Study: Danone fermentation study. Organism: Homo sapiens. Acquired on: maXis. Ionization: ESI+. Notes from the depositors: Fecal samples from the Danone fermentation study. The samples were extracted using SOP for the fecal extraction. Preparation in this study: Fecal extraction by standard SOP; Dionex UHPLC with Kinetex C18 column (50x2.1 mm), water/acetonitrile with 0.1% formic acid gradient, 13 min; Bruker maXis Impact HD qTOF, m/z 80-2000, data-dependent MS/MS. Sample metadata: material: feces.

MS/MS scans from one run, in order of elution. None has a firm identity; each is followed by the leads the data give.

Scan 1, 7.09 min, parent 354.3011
[85.092: 9, 90.033: 7, 90.054: 100 C3H8NO2+, 108.067: 8, 111.123: 10, 135.118: 16, 136.935: 9, 148.087: 10, 165.162: 7, 169.082: 7, 229.173: 12, 265.256: 18, 310.310: 9 C20H40NO+, 354.302: 25 C21H40NO3+ precursor]
Assignment: Ion C21H40NO3+, likely [M+H]+ of C21H39NO3; structure open. Confidence 0.90.

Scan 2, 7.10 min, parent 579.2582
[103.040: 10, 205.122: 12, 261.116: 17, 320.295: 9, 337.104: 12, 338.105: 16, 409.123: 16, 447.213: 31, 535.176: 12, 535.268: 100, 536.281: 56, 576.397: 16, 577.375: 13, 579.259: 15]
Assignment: Precursor loses CO2 to 535.268. Formula: undetermined. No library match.

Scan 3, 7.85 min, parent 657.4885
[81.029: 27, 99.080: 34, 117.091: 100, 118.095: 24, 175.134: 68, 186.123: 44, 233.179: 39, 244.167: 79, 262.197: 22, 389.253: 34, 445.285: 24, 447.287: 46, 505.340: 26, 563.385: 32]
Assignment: Fragments with one fitting formula: 117.091 C6H13O2+, 99.080 C6H11O+. Formula: undetermined. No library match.
